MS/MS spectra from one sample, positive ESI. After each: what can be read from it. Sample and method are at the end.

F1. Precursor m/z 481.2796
99.0441|561 [C5H7O2+]
127.0757|378 [C7H11O2+]
175.0757|375 [C11H11O2+]
177.0913|277 [C11H13O2+]
183.1173|339 [C14H15+]
185.1330|263 [C14H17+]
211.1121|235 [C15H15O+]
225.1275|262 [C16H17O+]
227.1432|917 [C16H19O+]
265.1589|570
283.1691|259
307.1693|903
325.1798|939
339.1955|311
343.1906|491
349.1800|299 [C23H25O3+]
367.1907|425 [C23H27O4+]
391.2271|261 [C26H31O3+ (loss of H10O5)]
409.2375|422 [C26H33O4+ (loss of H8O4)]
427.2482|390 [C26H35O5+ (loss of 3 H2O)]
445.2587|1000 [C26H37O6+ (loss of 2 H2O)]
446.2619|346
Best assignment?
Best ion formula, uncertain: C26H41O8+. Another ion of the same compound would help confirm this. (p = 0.86). Retention 204 s.

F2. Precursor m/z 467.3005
69.0702|141 [C5H9+]
83.0857|161 [C6H11+]
85.0649|1000 [C5H9O+]
95.0856|149 [C7H11+]
99.0805|358 [C6H11O+]
107.0857|177 [C8H11+]
111.0806|274 [C7H11O+]
119.0859|145 [C9H11+]
121.1014|146 [C9H13+]
125.0965|492 [C8H13O+]
127.0757|182 [C7H11O2+]
133.1016|204 [C10H13+]
171.1171|135 [C13H15+]
176.0709|144
183.1171|151 [C14H15+]
223.1121|123 [C16H15O+]
225.1275|153 [C16H17O+]
251.1793|279 [C19H23+]
293.1902|141
311.2016|125
413.2687|204 [C26H37O4+ (loss of 3 H2O)]
431.2794|321 [C26H39O5+ (loss of 2 H2O)]
Annotation?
Ion formula C26H43O7+; adduct and structure open. This scan alone may not settle the call. (p = 0.91). Retention 204 s.

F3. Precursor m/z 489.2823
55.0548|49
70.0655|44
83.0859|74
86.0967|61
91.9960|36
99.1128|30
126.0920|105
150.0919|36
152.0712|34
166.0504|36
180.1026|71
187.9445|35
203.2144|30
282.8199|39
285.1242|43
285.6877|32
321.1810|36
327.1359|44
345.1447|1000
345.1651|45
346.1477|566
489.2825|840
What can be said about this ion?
Best ion formula, uncertain: C26H42NaO7+. Another ion of the same compound would help confirm this. Some main peaks are unassigned, so the spectrum may be mixed. Retention 204 s.

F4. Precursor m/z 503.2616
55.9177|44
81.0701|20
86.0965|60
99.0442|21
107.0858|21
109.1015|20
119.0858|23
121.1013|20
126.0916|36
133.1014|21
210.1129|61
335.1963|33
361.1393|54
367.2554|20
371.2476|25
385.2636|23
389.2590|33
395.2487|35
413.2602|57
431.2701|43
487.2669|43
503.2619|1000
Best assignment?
Small ions: 133.1014 C10H13+, 126.0916 C7H12NO+, 121.1013 C9H13+, 119.0858 C9H11+, 109.1015 C8H13+, 107.0858 C8H11+, 99.0442 C5H7O2+, 86.0965 C5H12N+, 81.0701 C6H9+. Possible markers: 86.0965 (leucine or isoleucine immonium). Retention 204 s.

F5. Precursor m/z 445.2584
83.0857|509 [C6H11+]
97.1013|494 [C7H13+]
99.0442|792 [C5H7O2+]
107.0856|656 [C8H11+]
119.0859|547 [C9H11+]
133.1016|710 [C10H13+]
145.1015|475 [C11H13+]
147.1172|552 [C11H15+]
149.0965|490 [C10H13O+]
171.1171|558 [C13H15+]
173.0965|534 [C12H13O+]
175.0756|478 [C11H11O2+]
185.1328|805 [C14H17+]
191.1070|561 [C12H15O2+]
227.1434|956 [C16H19O+]
265.1591|683 [C19H21O+]
307.1695|883
325.1801|824 [C21H25O3+]
351.2325|544 [C24H31O2+ (loss of C2H6O4)]
383.2589|511 [C25H35O3+ (loss of CH2O3)]
387.2530|582 [C24H35O4+ (loss of C2H2O2)]
411.2537|1000
Annotation?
Best ion formula, uncertain: C26H37O6+. (p = 0.76). Retention 205 s.

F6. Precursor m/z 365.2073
94.0652|29
95.0856|48 [C7H11+]
136.0761|106 [C8H10NO+]
138.0918|154 [C8H12NO+]
148.0760|468 [C9H10NO+]
149.0792|46
152.0708|34
166.0865|1000 [C9H12NO2+]
167.0898|104
184.1336|168 [C10H18NO2+]
194.0817|96 [C10H12NO3+]
231.1493|154 [C14H19N2O+]
232.1528|26
259.1442|23
273.1599|234 [C16H21N2O2+ (loss of C3H8O3)]
274.1634|44
291.1704|153 [C16H23N2O3+ (loss of C3H6O2)]
292.1738|24
301.1547|64 [C17H21N2O3+ (loss of C2H8O2)]
319.1653|51 [C17H23N2O4+ (loss of C2H6O)]
What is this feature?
Best ion formula, uncertain: C19H29N2O5+. (p = 0.75). Retention 205 s.

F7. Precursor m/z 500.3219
99.0442|283 [C5H7O2+]
107.0856|169 [C8H11+]
133.1016|208 [C10H13+]
147.1172|153 [C11H15+]
149.0965|182 [C10H13O+]
191.1435|306 [C13H19O+]
209.1540|219 [C13H21O2+]
227.1432|153 [C16H19O+]
233.1538|296 [C15H21O2+]
309.1852|294
351.1965|233
351.2315|282 [C24H31O2+]
365.2482|177 [C25H33O2+]
369.2423|312 [C24H33O3+]
383.2585|363 [C25H35O3+]
387.2530|304 [C24H35O4+]
393.2425|376
411.2532|1000 [C26H35O4+ (loss of H11NO4)]
412.2563|281
429.2642|591 [C26H37O5+ (loss of H9NO3)]
430.2669|185
447.2745|216 [C26H39O6+ (loss of 2 H2O + NH3)]
Annotation?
Likely formula C26H42O8 ([M+NH4]+, ion C26H46NO8+). (p = 0.81). Retention 205 s.

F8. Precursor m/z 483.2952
83.0857|448 [C6H11+]
85.0650|529 [C5H9O+]
95.0856|574 [C7H11+]
99.0442|863 [C5H7O2+]
107.0857|665 [C8H11+]
119.0858|505 [C9H11+]
121.1014|567 [C9H13+]
133.1015|835 [C10H13+]
145.1015|464 [C11H13+]
147.1171|495 [C11H15+]
149.0964|451 [C10H13O+]
157.1015|421 [C12H13+]
161.0961|465 [C11H13O+]
171.1171|493 [C13H15+]
175.1120|498 [C12H15O+]
191.1436|438 [C13H19O+]
227.1433|452 [C16H19O+]
351.2319|535 [C24H31O2+]
369.2424|511 [C24H33O3+]
383.2585|460 [C25H35O3+]
393.2426|440 [C26H33O3+ (loss of H10O5)]
411.2533|1000 [C26H35O4+ (loss of H8O4)]
What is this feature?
Best ion formula, uncertain: C26H43O8+. (p = 0.63). Retention 206 s.

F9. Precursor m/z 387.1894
81.0701|41 [C6H9+]
84.0810|32 [C5H10N+]
89.0597|45
91.8885|54
95.0856|37 [C7H11+]
121.0648|33 [C8H9O+]
121.1014|33 [C9H13+]
133.1015|33 [C10H13+]
137.0604|41 [C8H9O2+]
173.0971|40 [C12H13O+]
178.0844|35 [C8H13NNaO2+]
205.0709|55
246.1102|592 [C12H17NNaO3+]
257.0811|128
262.1079|45 [C14H16NO4+]
309.1863|55
327.1956|66
341.1476|234 [C17H22N2NaO4+ (loss of C2H6O)]
342.1511|58
351.1951|46
369.2063|56
387.1896|1000 [C19H28N2NaO5+ precursor]
Identity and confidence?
Best ion formula, uncertain: C19H28N2NaO5+. (p = 0.76). Retention 206 s.

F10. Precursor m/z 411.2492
59.0496|91 [C3H7O+]
95.0856|86 [C7H11+]
126.0917|114 [C7H12NO+]
138.0918|233 [C8H12NO+]
140.1075|114 [C8H14NO+]
148.0760|133 [C9H10NO+]
164.0708|304 [C9H10NO2+]
166.0865|151 [C9H12NO2+]
176.0710|96 [C10H10NO2+]
180.1023|124 [C10H14NO2+]
182.0817|187 [C9H12NO3+]
184.1337|1000 [C10H18NO2+]
185.1372|101
194.0818|177 [C10H12NO3+]
222.1127|322 [C12H16NO3+]
240.1232|239 [C12H18NO4+]
268.1546|775 [C14H22NO4+]
269.1580|120
277.2166|96 [C18H29O2+]
279.2320|83 [C18H31O2+]
286.1652|355 [C14H24NO5+]
301.1550|94
Annotation?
Best ion formula, uncertain: C21H35N2O6+. (p = 0.59). Retention 206 s.

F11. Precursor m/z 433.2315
81.0337|53 [C5H5O+]
83.0856|57 [C6H11+]
85.0650|78 [C5H9O+]
86.0966|70 [C5H12N+]
118.0866|62 [C5H12NO2+]
125.0964|60 [C8H13O+]
126.0917|94 [C7H12NO+]
162.0917|75 [C10H12NO+]
178.0841|250 [C8H13NNaO2+]
204.0635|244 [C9H11NNaO3+]
206.1160|175 [C10H17NNaO2+]
208.1313|70 [C10H19NNaO2+]
248.0897|253 [C11H15NNaO4+]
249.0975|183 [C11H16NNaO4+•]
290.1380|81
291.0979|374
292.1010|63
308.1471|513 [C14H23NNaO5+]
309.1508|69
370.1759|74
402.9312|53
433.2317|1000 [C21H34N2NaO6+ precursor]
Identity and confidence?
Likely formula C21H34N2O6 ([M+Na]+, ion C21H34N2NaO6+). (p = 0.71). Retention 207 s.

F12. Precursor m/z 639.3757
55.0548|98 [C4H7+]
83.0857|132 [C6H11+]
126.0917|112 [C7H12NO+]
180.1022|103 [C10H14NO2+]
231.1128|103 [C13H15N2O2+]
245.1290|36
271.1441|32
273.1600|36
285.1600|112 [C17H21N2O2+]
289.1547|84 [C16H21N2O3+]
301.1549|389 [C17H21N2O3+]
302.1584|80
303.1706|27
329.1494|133 [C18H21N2O4+]
330.1534|27
343.1654|322 [C19H23N2O4+]
344.1731|1000 [C19H24N2O4+•]
345.1767|229
468.2495|527 [C26H34N3O5+]
469.2530|165
593.3336|219 [C33H45N4O6+ (loss of C2H6O)]
594.3368|76
What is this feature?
Best ion formula, uncertain: C35H51N4O7+. Likely class: Tetrapyrroles and derivatives. (p = 0.77). Retention 209 s.

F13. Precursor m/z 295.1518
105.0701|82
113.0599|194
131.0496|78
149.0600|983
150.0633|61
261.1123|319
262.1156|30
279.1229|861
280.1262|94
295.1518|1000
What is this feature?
Ion formula C14H24NaO5+; adduct and structure open. Another ion of the same compound would help confirm this. Retention 209 s.

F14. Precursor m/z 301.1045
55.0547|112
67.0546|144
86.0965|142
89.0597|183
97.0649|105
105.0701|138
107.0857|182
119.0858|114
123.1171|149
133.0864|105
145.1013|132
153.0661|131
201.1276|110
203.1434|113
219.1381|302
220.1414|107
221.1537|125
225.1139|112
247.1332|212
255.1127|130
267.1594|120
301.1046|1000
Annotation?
Small ions: 153.0661 C7H9N2O2+, 145.1013 C11H13+, 133.0864 C6H13O3+, 123.1171 C9H15+, 119.0858 C9H11+, 107.0857 C8H11+, 105.0701 C8H9+, 97.0649 C6H9O+, 89.0597 C4H9O2+, 86.0965 C5H12N+, 67.0546 C5H7+, 55.0547 C4H7+. Possible markers: 133.0864 (polyethylene glycol unit), 89.0597 (polyethylene glycol unit), 86.0965 (leucine or isoleucine immonium). Retention 211 s.

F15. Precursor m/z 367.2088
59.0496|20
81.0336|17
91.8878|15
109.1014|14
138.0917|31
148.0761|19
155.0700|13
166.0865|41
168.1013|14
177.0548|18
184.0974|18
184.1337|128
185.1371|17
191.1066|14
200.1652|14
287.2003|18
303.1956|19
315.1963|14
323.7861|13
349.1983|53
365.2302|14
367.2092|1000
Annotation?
Best ion formula, uncertain: C18H32NaO6+. Another ion of the same compound would help confirm this. Retention 212 s.

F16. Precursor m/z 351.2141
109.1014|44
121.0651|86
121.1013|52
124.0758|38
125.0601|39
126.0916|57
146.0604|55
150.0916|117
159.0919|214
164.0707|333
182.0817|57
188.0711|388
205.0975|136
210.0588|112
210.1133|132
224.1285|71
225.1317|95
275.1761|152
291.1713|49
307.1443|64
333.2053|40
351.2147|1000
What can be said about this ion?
Ion formula C18H32NaO5+; adduct and structure open. Another ion of the same compound would help confirm this. Some main peaks are unassigned, so the spectrum may be mixed. Retention 212 s.

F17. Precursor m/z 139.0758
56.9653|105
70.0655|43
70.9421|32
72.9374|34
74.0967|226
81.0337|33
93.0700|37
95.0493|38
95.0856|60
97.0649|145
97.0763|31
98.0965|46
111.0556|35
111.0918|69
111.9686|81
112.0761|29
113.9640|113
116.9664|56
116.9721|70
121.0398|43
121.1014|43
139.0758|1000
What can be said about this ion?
Neutral losses: C2H2O to 97.0649, CO2 to 95.0856, CH2O2 to 93.0700. Small ions: 111.0556 C5H7N2O+, 97.0763 C5H9N2+, 97.0649 C6H9O+, 95.0856 C7H11+, 95.0493 C6H7O+, 93.0700 C7H9+, 81.0337 C5H5O+, 74.0967 C4H12N+, 70.0655 C4H8N+. Possible markers: 70.0655 (proline immonium). Retention 213 s.

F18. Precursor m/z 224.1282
81.0701|37 [C6H9+]
86.0966|37 [C5H12N+]
93.0700|63 [C7H9+]
108.0810|397 [C7H10N+]
113.9640|204
120.0449|81 [C7H6NO+]
126.0554|60 [C6H8NO2+ (loss of C6H10O)]
136.0762|46 [C8H10NO+ (loss of C4H8O2)]
137.9646|41
141.9590|157
150.0913|42 [C9H12NO+ (loss of C3H6O2)]
155.9749|89
159.9693|102
164.1073|64 [C10H14NO+ (loss of C2H4O2)]
165.0550|52 [C9H9O3+ (loss of C3H9N)]
168.1022|48 [C9H14NO2+ (loss of C3H4O)]
177.9568|70
180.1385|41 [C11H18NO+ (loss of CO2)]
196.0975|597 [C10H14NO3+ (loss of C2H4)]
197.1006|69
200.9733|90
224.1284|1000 [C12H18NO3+ precursor]
What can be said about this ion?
Best ion formula, uncertain: C12H18NO3+. (p = 0.62). Retention 213 s.

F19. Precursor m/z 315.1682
69.0702|27 [C5H9+]
81.0700|29 [C6H9+]
83.0856|37 [C6H11+]
86.0602|48 [C4H8NO+]
86.0965|67 [C5H12N+]
95.0855|57 [C7H11+]
97.0650|34 [C6H9O+]
102.0916|24 [C5H12NO+]
107.0493|60 [C7H7O+]
111.0805|29 [C7H11O+]
123.0444|170 [C7H7O2+]
123.0805|35 [C8H11O+]
133.0652|44 [C9H9O+]
148.0735|71 [C7H11NNaO+]
149.0599|112 [C9H9O2+]
176.9853|25
187.0755|28 [C12H11O2+]
211.1181|24
245.1537|38 [C16H21O2+ (loss of H3N2NaO)]
261.1484|25 [C16H21O3+ (loss of H3N2Na)]
281.1383|28
315.1682|1000 [C16H24N2NaO3+ precursor]
Annotation?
Best ion formula, uncertain: C16H24N2NaO3+. (p = 0.57). Retention 214 s.

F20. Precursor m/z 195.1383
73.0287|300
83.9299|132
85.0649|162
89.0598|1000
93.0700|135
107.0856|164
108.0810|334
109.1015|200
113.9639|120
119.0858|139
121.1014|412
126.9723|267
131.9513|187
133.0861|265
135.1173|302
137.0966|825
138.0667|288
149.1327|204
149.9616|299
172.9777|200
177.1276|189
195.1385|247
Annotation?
Neutral losses: H2O to 177.1276, CH2O2 to 149.1327, C2H4O2 to 135.1173. Small ions: 149.1327 C11H17+, 138.0667 C6H8N3O+, 137.0966 C9H13O+, 135.1173 C10H15+, 121.1014 C9H13+, 119.0858 C9H11+, 109.1015 C8H13+, 107.0856 C8H11+, 93.0700 C7H9+, 89.0598 C4H9O2+, 85.0649 C5H9O+, 73.0287 C3H5O2+. Possible markers: 89.0598 (polyethylene glycol unit). Retention 215 s.

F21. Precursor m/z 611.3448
91.8872|62
91.8895|67
126.0914|94 [C7H12NO+]
142.9391|103
166.0862|73 [C9H12NO2+]
180.1025|318 [C10H14NO2+]
181.1053|68
182.0817|65 [C9H12NO3+]
205.8609|64
207.8058|61
247.2283|60
259.1436|73 [C15H19N2O2+]
287.1395|88 [C16H19N2O3+]
303.1702|1000 [C17H23N2O3+]
304.1741|191
319.1656|666 [C17H23N2O4+]
320.1682|110
344.1725|171
417.1291|69
468.2505|75 [C26H34N3O5+]
486.2627|68
598.2944|62
What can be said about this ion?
Likely formula C33H46N4O7 ([M+H]+, ion C33H47N4O7+). Likely class: Tetrapyrroles and derivatives. (p = 0.82). Retention 215 s.

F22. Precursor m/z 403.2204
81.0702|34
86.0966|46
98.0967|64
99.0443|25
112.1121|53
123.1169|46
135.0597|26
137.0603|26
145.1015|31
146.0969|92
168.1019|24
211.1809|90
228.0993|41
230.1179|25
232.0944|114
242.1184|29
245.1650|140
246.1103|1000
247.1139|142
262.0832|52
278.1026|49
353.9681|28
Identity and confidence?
Small ions: 146.0969 C10H12N+, 112.1121 C7H14N+, 98.0967 C6H12N+. Retention 215 s.

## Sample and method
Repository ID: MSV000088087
